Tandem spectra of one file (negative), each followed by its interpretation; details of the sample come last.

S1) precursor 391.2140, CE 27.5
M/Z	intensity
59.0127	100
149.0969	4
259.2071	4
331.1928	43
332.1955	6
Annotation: Neutral losses: C2H4O2 to 331.1928. Candidate ion formulas, none certain: C23H27N4O2- 0.41. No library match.

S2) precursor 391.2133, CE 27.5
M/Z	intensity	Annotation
59.0126	100
71.0127	8
73.0283	14
97.0284	7
100.0157	11
119.0494	18
169.0866	18	C9H13O3-
189.0919	6	C12H13O2-
191.0709	31	C11H11O3-
201.0918	13	C13H13O2-
203.1076	6	C13H15O2-
205.0868	22	C12H13O3-
247.0989	6	C14H15O4-
331.1925	81	C20H27O4- (C2H4O2 lost)
332.1959	11
363.2178	14	C21H31O5- (CO lost)
373.2033	9	C22H29O5- (H2O lost)
391.2142	76	C22H31O6- (precursor)
Annotation: Composition C22H31O6-; not identified further.

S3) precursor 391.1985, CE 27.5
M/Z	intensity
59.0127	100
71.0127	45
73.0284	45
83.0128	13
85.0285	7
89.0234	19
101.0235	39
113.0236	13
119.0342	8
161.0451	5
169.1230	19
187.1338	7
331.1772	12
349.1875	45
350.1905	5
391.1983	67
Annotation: Neutral losses: C2H2O to 349.1875, C2H4O2 to 331.1772. No formula scored well. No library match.

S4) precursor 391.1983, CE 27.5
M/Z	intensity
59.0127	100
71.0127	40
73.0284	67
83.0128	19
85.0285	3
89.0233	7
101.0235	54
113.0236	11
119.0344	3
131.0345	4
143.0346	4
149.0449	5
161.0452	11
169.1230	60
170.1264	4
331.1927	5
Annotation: Candidate ion formulas, none certain: C19H27N4O5- 0.27. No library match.

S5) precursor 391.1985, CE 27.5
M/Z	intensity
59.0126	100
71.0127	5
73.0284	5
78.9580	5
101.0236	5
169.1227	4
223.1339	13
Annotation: Candidate ion formulas, none certain: C19H27N4O5- 0.40. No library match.

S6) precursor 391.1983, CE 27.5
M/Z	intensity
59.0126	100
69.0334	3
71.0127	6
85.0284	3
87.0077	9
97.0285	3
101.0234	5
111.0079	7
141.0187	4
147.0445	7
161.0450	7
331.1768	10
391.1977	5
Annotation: Neutral losses: C2H4O2 to 331.1768. Candidate ion formulas, none certain: C19H27N4O5- 0.09. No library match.

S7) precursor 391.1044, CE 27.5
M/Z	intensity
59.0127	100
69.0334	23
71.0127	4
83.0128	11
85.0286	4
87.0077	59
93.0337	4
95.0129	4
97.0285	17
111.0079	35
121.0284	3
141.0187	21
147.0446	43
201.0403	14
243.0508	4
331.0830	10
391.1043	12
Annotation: Candidate ion formulas, none certain: C20H15N4O5- 0.10. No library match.

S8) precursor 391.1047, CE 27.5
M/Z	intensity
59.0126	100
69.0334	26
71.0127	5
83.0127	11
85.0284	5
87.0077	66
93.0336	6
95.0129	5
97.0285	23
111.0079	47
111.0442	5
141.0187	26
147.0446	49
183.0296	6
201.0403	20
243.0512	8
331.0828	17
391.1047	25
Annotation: Candidate ion formulas, none certain: C20H15N4O5- 0.19. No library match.

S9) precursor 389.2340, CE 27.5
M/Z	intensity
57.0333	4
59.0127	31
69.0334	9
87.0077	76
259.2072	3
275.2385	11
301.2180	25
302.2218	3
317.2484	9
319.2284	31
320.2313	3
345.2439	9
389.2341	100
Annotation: Best ion formula, uncertain: C23H33O5-.

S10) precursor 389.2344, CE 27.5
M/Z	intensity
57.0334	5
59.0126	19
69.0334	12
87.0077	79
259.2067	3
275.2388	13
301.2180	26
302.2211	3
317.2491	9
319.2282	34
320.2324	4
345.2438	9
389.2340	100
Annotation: Best ion formula, uncertain: C23H33O5-.

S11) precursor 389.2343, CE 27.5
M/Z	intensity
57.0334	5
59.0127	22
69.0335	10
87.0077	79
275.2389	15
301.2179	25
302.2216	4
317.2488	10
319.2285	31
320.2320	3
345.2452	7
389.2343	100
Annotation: Best ion formula, uncertain: C23H33O5-.

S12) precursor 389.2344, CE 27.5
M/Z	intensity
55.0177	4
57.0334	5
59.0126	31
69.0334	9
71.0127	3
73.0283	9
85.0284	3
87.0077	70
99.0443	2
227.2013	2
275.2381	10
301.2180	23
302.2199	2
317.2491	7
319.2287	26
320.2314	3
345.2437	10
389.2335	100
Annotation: Best ion formula, uncertain: C23H33O5-.

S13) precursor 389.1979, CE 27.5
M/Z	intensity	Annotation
59.0127	12
71.0491	15
97.0285	13
100.0155	8
123.0808	58
169.0865	10	C9H13O3-
189.0919	11	C12H13O2-
191.0712	14	C11H11O3-
205.0869	13	C12H13O3-
287.1295	6	C17H19O4-
327.1970	9	C21H27O3- (CH2O3 lost)
329.1767	58	C20H25O4- (C2H4O2 lost)
330.1797	7
341.1766	6	C21H25O4- (CH4O2 lost)
343.1922	10	C21H27O4- (CH2O2 lost)
361.2031	13	C21H29O5- (CO lost)
371.1869	9	C22H27O5- (H2O lost)
389.1980	100	C22H29O6- (precursor)
Annotation: Best ion formula, uncertain: C22H29O6-.

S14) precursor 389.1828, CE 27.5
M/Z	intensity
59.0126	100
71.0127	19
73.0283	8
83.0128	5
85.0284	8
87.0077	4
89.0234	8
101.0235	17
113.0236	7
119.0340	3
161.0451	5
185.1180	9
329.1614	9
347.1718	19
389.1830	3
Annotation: Neutral losses: C2H2O to 347.1718. Candidate ion formulas, none certain: C19H25N4O5- 0.17. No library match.

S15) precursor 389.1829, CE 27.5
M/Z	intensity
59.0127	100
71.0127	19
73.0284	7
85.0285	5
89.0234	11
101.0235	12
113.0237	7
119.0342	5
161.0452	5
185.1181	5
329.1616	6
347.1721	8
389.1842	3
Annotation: Candidate ion formulas, none certain: C19H25N4O5- 0.45. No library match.

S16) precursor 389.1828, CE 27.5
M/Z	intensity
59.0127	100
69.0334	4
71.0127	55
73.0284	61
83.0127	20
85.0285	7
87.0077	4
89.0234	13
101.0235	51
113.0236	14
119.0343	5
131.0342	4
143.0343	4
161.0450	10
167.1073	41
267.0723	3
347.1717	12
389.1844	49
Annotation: Candidate ion formulas, none certain: C19H25N4O5- 0.28. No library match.

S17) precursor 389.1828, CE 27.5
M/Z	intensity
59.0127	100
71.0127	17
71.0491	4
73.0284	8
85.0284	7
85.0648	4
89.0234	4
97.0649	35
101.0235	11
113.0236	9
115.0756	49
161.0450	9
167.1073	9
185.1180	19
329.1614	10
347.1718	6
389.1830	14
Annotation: Candidate ion formulas, none certain: C19H25N4O5- 0.45. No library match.

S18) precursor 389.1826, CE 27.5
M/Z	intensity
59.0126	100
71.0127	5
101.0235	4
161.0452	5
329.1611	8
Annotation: Candidate ion formulas, none certain: C19H25N4O5- 0.14. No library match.

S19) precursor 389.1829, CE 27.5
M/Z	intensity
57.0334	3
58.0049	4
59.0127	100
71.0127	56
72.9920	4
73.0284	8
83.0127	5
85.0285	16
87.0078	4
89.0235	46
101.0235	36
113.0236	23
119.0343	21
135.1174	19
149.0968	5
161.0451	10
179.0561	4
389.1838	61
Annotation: Candidate ion formulas, none certain: C19H25N4O5- 0.44. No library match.

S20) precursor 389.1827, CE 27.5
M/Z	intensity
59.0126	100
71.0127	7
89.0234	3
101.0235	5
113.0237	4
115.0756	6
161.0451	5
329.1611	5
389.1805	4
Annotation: Candidate ion formulas, none certain: C19H25N4O5- 0.32. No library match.

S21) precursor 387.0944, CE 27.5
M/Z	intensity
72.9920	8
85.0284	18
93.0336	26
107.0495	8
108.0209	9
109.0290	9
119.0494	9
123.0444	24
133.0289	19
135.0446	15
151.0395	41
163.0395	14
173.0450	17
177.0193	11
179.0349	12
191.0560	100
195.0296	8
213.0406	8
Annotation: By mass alone: 108.0209 C4H2N3O-. Candidate ion formulas, none certain: C17H15N4O7- 0.29. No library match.

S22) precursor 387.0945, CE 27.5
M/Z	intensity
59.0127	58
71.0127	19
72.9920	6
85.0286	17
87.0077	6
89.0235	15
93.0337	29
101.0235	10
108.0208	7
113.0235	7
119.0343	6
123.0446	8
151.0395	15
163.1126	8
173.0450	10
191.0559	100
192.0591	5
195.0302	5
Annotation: Candidate ion formulas, none certain: C17H15N4O7- 0.59. Top candidate: [M-H]- of C17H16N4O7. Under C17H15N4O7-: assigned ions: 195.0302 C9H7O5-, 173.0450 C7H9O5-, 151.0395 C8H7O3-, 123.0446 C7H7O2-, 108.0208 C4H2N3O-. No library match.

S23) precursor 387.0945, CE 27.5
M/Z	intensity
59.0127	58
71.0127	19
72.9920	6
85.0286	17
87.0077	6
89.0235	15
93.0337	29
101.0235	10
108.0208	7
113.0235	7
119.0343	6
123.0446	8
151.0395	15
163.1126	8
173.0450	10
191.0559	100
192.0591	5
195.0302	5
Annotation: Candidate ion formulas, none certain: C17H15N4O7- 0.59. Top candidate: [M-H]- of C17H16N4O7. Under C17H15N4O7-: main product ions: 195.0302 C9H7O5-, 173.0450 C7H9O5-, 151.0395 C8H7O3-, 123.0446 C7H7O2-, 108.0208 C4H2N3O-. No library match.

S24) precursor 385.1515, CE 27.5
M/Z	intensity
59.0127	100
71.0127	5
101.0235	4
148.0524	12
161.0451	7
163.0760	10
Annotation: Candidate ion formulas, none certain: C19H21N4O5- 0.51. Top candidate: [M-H]- of C19H22N4O5. Under C19H21N4O5-: peaks explained: 163.0760 C10H11O2-, 161.0451 C6H9O5-, 148.0524 C7H6N3O-. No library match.

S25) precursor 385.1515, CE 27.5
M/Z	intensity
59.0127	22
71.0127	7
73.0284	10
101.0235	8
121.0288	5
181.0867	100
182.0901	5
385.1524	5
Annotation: Candidate ion formulas, none certain: C19H21N4O5- 0.54. Top candidate: [M-H]- of C19H22N4O5. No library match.

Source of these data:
Study organism: Solidago canadensis
Acquired on: Q Exactive
Study: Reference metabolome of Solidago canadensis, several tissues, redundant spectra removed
